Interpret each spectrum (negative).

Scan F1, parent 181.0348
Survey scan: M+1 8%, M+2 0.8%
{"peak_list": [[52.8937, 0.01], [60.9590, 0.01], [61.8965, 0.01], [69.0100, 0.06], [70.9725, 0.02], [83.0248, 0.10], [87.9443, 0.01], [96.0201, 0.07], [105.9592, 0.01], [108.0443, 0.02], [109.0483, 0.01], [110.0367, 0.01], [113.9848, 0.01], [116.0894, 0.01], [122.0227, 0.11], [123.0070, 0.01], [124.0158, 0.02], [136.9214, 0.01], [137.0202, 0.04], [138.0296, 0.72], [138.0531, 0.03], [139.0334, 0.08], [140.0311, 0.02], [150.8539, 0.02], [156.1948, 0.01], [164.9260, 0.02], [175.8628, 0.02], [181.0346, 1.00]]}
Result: Mass differences fit HNCO to 138.0296. tR 100 s. CE 15.

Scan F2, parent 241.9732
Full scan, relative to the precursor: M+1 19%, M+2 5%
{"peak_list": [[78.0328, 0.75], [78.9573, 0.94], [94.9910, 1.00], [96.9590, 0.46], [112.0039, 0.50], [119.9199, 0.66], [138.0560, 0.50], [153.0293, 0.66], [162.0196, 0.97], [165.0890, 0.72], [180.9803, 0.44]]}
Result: Best ion formula, uncertain: C6H5NNaO6S-. Another ion of the same compound would help confirm this. Much of the strong signal is not assigned to this ion. tR 57 s. CE 15.

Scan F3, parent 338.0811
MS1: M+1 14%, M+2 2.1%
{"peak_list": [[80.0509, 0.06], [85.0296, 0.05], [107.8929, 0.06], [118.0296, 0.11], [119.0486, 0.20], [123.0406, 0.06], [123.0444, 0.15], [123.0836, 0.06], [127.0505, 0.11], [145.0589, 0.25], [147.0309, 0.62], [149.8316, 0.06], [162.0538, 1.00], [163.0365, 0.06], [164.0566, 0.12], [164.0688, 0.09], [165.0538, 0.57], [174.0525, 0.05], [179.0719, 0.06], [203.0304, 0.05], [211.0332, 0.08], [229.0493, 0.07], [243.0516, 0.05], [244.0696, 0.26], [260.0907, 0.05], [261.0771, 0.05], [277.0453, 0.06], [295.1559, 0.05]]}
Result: Unknown. tR 148 s. CE 15.

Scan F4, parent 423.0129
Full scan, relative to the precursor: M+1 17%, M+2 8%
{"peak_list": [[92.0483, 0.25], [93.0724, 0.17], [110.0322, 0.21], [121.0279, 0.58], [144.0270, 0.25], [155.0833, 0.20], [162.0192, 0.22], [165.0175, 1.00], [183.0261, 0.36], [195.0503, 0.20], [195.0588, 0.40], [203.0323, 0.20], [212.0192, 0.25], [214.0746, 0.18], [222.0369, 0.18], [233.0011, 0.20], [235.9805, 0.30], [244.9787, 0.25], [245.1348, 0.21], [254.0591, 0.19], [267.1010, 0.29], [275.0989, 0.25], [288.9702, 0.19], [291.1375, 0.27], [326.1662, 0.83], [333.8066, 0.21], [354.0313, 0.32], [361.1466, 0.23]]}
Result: Unassigned. tR 107 s. CE 15.

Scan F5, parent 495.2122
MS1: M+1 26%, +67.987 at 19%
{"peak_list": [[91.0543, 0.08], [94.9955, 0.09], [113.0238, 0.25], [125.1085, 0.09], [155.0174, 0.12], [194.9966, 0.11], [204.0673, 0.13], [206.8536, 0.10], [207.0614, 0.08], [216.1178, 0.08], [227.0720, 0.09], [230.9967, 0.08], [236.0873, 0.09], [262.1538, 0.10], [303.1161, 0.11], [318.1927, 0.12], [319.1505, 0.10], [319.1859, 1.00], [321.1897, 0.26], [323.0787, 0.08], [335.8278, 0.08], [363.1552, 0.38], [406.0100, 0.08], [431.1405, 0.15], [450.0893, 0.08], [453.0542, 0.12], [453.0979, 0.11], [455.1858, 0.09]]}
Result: Unknown. tR 204 s. CE 15.

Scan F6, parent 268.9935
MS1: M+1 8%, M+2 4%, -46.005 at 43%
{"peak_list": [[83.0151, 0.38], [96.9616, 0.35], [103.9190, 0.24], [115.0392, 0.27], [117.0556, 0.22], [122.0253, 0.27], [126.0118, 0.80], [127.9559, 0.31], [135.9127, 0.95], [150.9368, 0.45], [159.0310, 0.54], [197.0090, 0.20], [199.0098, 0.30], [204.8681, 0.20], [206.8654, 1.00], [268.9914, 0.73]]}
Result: Unassigned. tR 64 s. CE 15.

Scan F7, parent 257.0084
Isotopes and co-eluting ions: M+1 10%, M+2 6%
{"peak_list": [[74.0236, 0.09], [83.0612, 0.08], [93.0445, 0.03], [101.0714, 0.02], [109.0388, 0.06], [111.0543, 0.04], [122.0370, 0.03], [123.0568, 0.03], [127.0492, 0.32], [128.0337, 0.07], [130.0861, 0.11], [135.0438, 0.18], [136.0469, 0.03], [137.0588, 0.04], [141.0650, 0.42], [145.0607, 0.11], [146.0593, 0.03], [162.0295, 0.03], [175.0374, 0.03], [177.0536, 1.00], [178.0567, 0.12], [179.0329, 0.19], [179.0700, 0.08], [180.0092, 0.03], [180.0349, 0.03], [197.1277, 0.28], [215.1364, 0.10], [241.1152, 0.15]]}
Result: Unknown. tR 160 s. CE 15.

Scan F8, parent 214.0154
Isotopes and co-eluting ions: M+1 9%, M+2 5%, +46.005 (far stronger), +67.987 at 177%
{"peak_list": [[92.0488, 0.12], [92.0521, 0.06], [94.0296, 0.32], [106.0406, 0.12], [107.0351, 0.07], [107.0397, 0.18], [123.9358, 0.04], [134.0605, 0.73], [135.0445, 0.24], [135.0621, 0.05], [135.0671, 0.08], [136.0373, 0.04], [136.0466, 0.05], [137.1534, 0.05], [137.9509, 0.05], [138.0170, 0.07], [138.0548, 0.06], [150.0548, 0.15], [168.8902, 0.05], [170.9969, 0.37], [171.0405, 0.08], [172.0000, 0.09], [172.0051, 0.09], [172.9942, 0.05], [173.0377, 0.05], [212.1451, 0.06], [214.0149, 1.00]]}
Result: Mass differences fit C2H2O to 172.0051. tR 76 s. CE 15.

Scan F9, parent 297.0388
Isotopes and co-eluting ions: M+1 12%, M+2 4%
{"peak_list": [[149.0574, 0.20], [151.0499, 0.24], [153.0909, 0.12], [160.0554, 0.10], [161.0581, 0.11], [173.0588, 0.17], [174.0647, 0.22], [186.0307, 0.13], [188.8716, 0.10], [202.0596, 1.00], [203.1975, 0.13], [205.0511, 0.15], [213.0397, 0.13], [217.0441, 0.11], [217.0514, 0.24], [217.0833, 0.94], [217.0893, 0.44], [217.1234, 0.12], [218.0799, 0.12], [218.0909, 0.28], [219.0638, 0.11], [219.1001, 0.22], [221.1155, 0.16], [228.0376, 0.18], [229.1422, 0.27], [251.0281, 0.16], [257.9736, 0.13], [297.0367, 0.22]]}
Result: Mass differences fit SO3 to 217.0833. tR 253 s. CE 15.

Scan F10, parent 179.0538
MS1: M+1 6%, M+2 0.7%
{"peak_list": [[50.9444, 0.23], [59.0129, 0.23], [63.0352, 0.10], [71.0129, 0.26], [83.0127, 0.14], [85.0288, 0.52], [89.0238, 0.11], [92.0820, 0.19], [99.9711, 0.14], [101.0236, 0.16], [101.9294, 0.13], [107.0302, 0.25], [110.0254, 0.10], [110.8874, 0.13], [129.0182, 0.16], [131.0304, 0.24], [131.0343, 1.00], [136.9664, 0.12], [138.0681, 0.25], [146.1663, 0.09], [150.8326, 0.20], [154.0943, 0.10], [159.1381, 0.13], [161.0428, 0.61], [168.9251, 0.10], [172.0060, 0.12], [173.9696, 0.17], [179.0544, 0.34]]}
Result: Mass differences fit H2O to 161.0428. tR 43 s. CE 15.

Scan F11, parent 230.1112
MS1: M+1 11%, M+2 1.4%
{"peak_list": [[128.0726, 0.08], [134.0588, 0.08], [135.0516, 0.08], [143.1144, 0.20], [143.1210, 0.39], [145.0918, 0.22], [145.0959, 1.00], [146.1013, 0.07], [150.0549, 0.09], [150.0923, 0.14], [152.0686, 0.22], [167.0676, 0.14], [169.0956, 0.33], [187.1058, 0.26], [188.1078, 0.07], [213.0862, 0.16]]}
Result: Mass differences fit NH3 to 213.0862, HNCO to 187.1058. tR 101 s. CE 15.

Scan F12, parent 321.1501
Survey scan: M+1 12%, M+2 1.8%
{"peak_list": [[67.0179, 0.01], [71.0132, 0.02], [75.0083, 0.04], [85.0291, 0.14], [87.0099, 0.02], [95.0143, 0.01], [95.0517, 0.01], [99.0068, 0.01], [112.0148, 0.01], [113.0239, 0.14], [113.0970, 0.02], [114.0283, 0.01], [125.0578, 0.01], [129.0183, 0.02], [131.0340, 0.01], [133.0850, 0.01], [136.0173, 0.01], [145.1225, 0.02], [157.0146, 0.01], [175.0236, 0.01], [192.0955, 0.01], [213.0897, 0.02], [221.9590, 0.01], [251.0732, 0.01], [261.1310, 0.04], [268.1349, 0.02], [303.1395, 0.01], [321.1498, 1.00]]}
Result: Mass differences fit C2H4O2 to 261.1310. tR 198 s. CE 15.

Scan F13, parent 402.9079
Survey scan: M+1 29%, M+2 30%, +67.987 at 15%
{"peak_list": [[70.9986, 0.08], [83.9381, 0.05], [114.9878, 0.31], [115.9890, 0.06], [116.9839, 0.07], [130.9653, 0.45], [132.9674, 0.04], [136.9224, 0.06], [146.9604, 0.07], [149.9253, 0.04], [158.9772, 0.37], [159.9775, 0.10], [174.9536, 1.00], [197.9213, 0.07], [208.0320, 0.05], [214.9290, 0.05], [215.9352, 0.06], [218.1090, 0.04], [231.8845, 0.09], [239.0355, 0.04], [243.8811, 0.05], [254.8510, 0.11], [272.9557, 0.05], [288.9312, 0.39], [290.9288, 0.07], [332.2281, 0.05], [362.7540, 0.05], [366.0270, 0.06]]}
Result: Reads as inorganic or metal-containing ion. Confidence 0.80. tR 38 s. CE 15.

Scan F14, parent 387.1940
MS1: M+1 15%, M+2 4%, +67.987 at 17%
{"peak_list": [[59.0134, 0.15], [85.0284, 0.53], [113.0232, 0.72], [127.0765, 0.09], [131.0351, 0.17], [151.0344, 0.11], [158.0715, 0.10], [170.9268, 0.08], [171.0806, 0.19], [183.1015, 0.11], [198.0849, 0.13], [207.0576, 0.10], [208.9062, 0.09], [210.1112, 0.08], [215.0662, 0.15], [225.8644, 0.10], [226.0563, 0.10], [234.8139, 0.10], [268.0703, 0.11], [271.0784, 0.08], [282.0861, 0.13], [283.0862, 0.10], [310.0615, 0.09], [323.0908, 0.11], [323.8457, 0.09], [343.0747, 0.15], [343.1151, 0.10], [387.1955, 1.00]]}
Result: Ranked ion formulas (unconfirmed): C18H31N2O5S- (score 0.11, explains 66%). tR 221 s. CE 15.

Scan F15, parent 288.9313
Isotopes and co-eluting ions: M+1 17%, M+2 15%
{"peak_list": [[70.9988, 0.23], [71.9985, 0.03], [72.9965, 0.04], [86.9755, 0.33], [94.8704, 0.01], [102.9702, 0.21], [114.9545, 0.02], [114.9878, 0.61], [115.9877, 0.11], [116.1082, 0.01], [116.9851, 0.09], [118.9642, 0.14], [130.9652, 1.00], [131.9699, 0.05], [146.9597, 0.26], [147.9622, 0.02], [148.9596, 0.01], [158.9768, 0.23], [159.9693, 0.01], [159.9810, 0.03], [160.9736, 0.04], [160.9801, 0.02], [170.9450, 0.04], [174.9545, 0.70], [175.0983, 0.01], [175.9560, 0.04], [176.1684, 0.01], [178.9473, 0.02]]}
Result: Reads as inorganic or metal-containing ion. Confidence 0.80. tR 35 s. CE 15.

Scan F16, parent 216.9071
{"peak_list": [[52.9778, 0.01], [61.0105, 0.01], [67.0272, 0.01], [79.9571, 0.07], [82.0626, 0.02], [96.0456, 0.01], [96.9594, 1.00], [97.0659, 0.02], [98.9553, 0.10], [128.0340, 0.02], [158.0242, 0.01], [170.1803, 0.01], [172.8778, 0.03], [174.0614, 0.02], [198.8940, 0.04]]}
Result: Reads as inorganic or metal-containing ion. A better scan would help confirm this. Confidence 0.78. tR 47 s. CE 15.

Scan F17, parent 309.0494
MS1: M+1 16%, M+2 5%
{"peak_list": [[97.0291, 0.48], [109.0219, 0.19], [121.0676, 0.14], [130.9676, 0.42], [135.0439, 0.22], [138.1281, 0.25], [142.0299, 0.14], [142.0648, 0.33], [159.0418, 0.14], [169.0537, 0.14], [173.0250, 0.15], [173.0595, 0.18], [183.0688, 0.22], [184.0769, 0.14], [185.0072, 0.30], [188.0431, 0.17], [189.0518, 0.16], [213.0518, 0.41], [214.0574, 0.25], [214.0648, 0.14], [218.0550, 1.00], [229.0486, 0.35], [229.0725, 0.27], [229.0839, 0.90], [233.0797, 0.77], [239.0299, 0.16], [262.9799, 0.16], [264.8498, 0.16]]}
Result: Ranked ion formulas (unconfirmed): C9H14N2O8P- (score 0.33, explains 74%). Mass differences fit HPO3 to 229.0839. tR 221 s. CE 15.

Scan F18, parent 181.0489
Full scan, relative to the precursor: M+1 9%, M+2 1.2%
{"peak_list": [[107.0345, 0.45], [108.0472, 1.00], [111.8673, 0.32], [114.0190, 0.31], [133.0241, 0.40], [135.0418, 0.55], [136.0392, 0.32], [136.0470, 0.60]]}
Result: Ion formula C9H9O4-; adduct and structure open. A better scan would help confirm this. Much of the strong signal is not assigned to this ion. tR 135 s. CE 15.

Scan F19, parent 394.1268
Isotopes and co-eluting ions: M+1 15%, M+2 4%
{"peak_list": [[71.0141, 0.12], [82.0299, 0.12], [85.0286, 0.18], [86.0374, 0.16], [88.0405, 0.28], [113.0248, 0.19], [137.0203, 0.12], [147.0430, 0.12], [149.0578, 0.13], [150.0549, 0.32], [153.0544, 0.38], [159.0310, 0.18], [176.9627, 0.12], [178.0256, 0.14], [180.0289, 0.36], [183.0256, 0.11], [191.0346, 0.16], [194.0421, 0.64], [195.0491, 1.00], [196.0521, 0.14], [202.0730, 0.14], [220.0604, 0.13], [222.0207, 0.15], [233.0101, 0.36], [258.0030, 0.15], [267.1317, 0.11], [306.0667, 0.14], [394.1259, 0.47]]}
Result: Ranked ion formulas (unconfirmed): C20H19F3NO4- (score 0.34, explains 96%); C17H20N3O8- (score 0.14, explains 92%). tR 114 s. CE 15.

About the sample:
Instrument: Waters SYNAPT G2-S
